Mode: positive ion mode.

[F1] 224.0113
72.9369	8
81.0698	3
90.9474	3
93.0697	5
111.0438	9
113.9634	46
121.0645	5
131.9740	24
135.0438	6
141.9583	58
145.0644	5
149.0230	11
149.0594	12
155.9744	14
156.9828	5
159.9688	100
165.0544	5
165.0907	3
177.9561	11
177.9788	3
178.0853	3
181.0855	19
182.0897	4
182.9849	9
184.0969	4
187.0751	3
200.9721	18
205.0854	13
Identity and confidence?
Probably not a sample metabolite as such: iron adduct ion, FeC7H10N3O2+. tR 1.9 min.

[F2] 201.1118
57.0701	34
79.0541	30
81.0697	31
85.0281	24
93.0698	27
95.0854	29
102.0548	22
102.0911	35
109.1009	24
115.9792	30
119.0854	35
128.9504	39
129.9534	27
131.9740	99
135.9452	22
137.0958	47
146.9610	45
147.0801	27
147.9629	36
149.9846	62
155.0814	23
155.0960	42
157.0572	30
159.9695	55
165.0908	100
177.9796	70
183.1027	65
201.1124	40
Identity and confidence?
Ion formula C10H17O4+; adduct and structure open. This scan alone may not settle the call. tR 1.9 min.

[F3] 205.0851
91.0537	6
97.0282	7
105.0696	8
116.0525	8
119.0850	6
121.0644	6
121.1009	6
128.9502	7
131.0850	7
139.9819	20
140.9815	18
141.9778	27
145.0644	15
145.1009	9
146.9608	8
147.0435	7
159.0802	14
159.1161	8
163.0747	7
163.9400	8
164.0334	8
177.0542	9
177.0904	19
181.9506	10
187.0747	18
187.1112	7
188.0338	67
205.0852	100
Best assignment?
Ion formula C12H13O3+; adduct and structure open. This scan alone may not settle the call. tR 1.9 min.

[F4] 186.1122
55.9346	3
57.0701	100	C4H9+
58.0735	3
67.0542	3
69.0698	3
70.0651	6	C4H8N+
79.0541	3
81.0697	10	C6H9+
84.9595	5
85.0282	49	C4H5O2+
85.0646	10	C5H9O+
88.0214	4
93.0697	4	C7H9+ loss of C2H7NO3
95.0854	3
102.0548	83	C4H8NO2+ loss of C5H8O
102.0911	92	C5H12NO+ loss of C4H4O2
103.0945	3
107.0853	3
121.1009	9
123.0803	5	C8H11O+ loss of CH5NO2
123.1166	4
125.0594	3
126.0630	3
139.1114	2
140.0691	4
140.0798	3
149.0953	2
167.1063	4
Best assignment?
Ion C9H16NO3+, likely [M+H]+ of C9H15NO3; structure open. tR 1.9 min.
Possible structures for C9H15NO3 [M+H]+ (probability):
- CC(=O)CC(=O)NC(=O)CC(C)C (in silico): 0.07
- 2-methyl-N-(3-oxobutanoyl)butanamide, CCC(C)C(=O)NC(=O)CC(C)=O: 0.06
- N-(3-oxobutanoyl)pentanamide, CCCCC(=O)NC(=O)CC(C)=O: 0.04
- not listed: 0.83

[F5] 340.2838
55.0546	5	C4H7+
57.0700	8	C4H9+
60.0445	31	C2H6NO+
67.0542	9	C5H7+
69.0699	21	C5H9+
81.0696	25	C6H9+
83.0854	18	C6H11+
95.0854	38	C7H11+
97.1009	24	C7H13+
107.0851	5	C8H11+
109.1008	29	C8H13+
119.0852	6	C9H11+
121.1012	9	C9H13+
123.1162	19	C9H15+
125.0970	6
128.0869	5
147.1162	7	C11H15+
149.1320	6	C11H17+
154.1229	5	C9H16NO+
263.2379	6
272.0790	8
276.0544	23
277.0521	15
280.2626	23	C18H34NO+ loss of C2H4O2
298.2737	57	C18H36NO2+ loss of C2H2O
299.1984	20
318.0818	9
340.2830	100	C20H38NO3+ (precursor)
What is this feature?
Ion C20H38NO3+, likely [M+H]+ of C20H37NO3; structure open. Likely class: Fatty Acyls. tR 2.0 min.

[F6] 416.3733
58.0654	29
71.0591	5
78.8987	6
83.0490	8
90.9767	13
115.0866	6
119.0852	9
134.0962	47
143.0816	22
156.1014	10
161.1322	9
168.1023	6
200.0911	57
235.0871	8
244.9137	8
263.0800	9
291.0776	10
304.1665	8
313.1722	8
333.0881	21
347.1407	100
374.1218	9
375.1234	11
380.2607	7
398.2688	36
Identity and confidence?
Ion formula C24H50NO4+; adduct and structure open. This scan alone may not settle the call. Some main peaks are unassigned, so the spectrum may be mixed. tR 2.0 min.

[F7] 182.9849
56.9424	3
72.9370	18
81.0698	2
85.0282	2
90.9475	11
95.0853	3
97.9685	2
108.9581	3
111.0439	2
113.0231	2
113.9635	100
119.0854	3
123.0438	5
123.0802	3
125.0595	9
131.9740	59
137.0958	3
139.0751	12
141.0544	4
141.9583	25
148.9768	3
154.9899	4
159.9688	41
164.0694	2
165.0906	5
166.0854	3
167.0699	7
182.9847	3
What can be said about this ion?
Likely inorganic or metal-containing ion. tR 2.0 min.

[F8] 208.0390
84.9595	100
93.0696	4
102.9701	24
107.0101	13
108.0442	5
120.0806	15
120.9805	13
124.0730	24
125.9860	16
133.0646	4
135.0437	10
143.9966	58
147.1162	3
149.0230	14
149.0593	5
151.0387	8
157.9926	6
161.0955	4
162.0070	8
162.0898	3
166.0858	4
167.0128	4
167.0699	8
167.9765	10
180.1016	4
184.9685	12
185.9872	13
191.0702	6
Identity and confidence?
Formula: undetermined. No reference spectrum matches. tR 2.0 min.

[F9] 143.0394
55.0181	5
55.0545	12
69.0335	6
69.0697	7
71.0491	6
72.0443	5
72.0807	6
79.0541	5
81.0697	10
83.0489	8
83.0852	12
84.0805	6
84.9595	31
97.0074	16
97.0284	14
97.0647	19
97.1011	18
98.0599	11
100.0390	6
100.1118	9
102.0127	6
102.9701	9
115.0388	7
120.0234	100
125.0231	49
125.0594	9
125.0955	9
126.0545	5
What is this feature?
By mass alone: 98.0599 C5H8NO+, 97.0647 C6H9O+, 83.0489 C5H7O+, 81.0697 C6H9+, 79.0541 C6H7+, 71.0491 C4H7O+, 69.0697 C5H9+, 69.0335 C4H5O+. Formula: undetermined. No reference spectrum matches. tR 2.0 min.

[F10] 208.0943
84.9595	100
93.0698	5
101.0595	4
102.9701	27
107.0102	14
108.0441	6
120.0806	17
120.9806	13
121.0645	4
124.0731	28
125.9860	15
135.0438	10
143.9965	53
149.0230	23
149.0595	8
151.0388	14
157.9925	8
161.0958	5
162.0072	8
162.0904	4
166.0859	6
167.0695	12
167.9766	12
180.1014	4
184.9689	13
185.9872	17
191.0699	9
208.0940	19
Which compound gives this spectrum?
Best ion formula, uncertain: C9H15NNaO3+. Another ion of the same compound would help confirm this. Some main peaks are unassigned, so the spectrum may be mixed. tR 2.0 min.

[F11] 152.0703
55.0180	4	C3H3O+ loss of C5H7NO
67.0542	7	C5H7+ loss of C3H3NO2
70.9418	4
79.0541	28	C6H7+ loss of C2H3NO2
81.0697	7	C6H9+ loss of C2HNO2
83.0490	12	C5H7O+ loss of C3H3NO
93.0697	9	C7H9+ loss of CHNO2
95.0490	7	C6H7O+ loss of C2H3NO
95.0853	6
97.0646	5	C6H9O+ loss of C2HNO
105.0697	6
107.0489	25	C7H7O+ loss of CH3NO
107.0853	11
109.0647	5	C7H9O+ loss of HNCO
110.0598	100	C6H8NO+ loss of C2H2O
111.0439	8	C6H7O2+ loss of C2H3N
111.0630	5
111.0801	8
111.9681	12
121.0282	4	C7H5O2+ loss of CH5N
123.0801	4
125.0231	9
125.0594	7	C7H9O2+ loss of HCN
125.0959	5
129.9787	8
135.0438	15	C8H7O2+ loss of NH3
135.0802	10
152.0701	18	C8H10NO2+ (precursor)
What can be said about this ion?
Ion C8H10NO2+, likely [M+H]+ of C8H9NO2; structure open. tR 2.0 min.
Possible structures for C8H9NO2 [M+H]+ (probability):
- Acetaminophen, CC(=O)Nc1ccc(O)cc1: 0.34
- 2-Acetamidophenol, CC(=O)Nc1ccccc1O: 0.14
- 3-Acetamidophenol, CC(=O)Nc1cccc(O)c1: 0.08
- not listed: 0.44

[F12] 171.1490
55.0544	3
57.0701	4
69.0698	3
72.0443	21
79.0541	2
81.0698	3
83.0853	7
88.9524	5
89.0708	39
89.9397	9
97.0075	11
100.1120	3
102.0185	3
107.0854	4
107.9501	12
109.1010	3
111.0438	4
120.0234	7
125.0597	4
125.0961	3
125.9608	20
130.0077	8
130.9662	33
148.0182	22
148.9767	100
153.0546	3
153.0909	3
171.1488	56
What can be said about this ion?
Best ion formula, uncertain: C9H19N2O+. Some main peaks are unassigned, so the spectrum may be mixed. tR 2.1 min.

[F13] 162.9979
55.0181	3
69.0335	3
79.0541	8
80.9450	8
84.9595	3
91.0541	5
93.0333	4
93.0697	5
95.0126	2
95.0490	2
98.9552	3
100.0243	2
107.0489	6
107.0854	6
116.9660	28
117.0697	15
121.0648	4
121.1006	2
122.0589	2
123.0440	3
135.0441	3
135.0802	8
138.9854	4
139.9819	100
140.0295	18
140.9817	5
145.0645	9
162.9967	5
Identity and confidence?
Likely inorganic or metal-containing ion. This scan alone may not settle the call. tR 2.1 min.

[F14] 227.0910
81.0698	2
84.9596	2
90.9765	9
128.9506	4
146.9610	4
162.0072	6
163.1116	3
163.9400	12
167.0700	100	C9H11O3+ loss of C2H4O2
168.0742	4
181.9505	10
183.0648	2
186.9559	7
209.1165	4
227.0908	27	C11H15O5+ (precursor)
Best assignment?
Ion C11H15O5+, likely [M+H]+ of C11H14O5; structure open. This scan alone may not settle the call. tR 2.1 min.
Possible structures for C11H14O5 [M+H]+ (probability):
- pyrenocine B, COc1cc(=O)oc(C)c1C(=O)CC(C)O: 0.24
- Cc1c(O)c2c(oc1=O)C(C)(O)C(C)OC2: 0.03
- not listed: 0.73

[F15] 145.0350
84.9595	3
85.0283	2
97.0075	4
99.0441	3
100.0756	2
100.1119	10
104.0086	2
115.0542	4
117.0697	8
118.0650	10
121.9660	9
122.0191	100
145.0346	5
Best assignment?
Formula: undetermined. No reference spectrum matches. tR 2.2 min.

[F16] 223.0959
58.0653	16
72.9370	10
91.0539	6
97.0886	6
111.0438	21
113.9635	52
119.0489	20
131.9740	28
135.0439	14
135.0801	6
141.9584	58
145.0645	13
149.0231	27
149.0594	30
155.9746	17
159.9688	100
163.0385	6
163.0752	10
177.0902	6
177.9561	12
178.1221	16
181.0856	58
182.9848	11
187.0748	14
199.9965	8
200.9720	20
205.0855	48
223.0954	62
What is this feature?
Ion C12H15O4+, likely [M+H]+ of C12H14O4; structure open. tR 2.3 min.

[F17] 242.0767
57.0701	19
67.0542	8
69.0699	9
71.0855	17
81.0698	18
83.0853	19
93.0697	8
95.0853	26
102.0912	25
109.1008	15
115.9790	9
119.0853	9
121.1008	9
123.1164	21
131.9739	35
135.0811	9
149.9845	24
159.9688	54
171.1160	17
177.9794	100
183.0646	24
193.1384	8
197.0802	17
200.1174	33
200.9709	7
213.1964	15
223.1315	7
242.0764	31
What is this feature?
By mass alone: 119.0853 C9H11+, 102.0912 C5H12NO+, 95.0853 C7H11+, 93.0697 C7H9+, 83.0853 C6H11+, 81.0698 C6H9+, 67.0542 C5H7+, 57.0701 C4H9+. Formula: undetermined. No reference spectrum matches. tR 2.3 min.

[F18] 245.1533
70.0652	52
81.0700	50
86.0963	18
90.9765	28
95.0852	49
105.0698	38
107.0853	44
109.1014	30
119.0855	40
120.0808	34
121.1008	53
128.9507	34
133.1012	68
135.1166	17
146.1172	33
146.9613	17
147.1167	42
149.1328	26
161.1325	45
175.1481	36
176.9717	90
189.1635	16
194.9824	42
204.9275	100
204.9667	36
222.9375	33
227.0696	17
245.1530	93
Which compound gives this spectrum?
By mass alone: 161.1325 C12H17+, 149.1328 C11H17+, 147.1167 C11H15+, 135.1166 C10H15+, 133.1012 C10H13+, 121.1008 C9H13+, 119.0855 C9H11+, 109.1014 C8H13+, 107.0853 C8H11+, 105.0698 C8H9+, 95.0852 C7H11+, 86.0963 C5H12N+, 81.0700 C6H9+, 70.0652 C4H8N+. Often a marker: 86.0963 (leucine or isoleucine immonium), 70.0652 (proline immonium); isomers are possible. Formula: undetermined. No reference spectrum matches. tR 2.3 min.

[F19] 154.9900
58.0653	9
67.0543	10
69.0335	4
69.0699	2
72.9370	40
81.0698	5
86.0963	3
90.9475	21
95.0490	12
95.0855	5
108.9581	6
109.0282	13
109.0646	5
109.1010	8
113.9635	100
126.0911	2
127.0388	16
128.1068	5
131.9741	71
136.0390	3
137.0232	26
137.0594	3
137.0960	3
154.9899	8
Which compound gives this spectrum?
Probably not a sample metabolite as such: iron adduct ion, FeC4H7N2O+. tR 2.3 min.

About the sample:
Mass spectrometer: Q Exactive
Sample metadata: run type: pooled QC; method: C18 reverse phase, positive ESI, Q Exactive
Project: Chemical and Genetic Fungal Diversity
Keywords: LCMS, ALTERNARIA
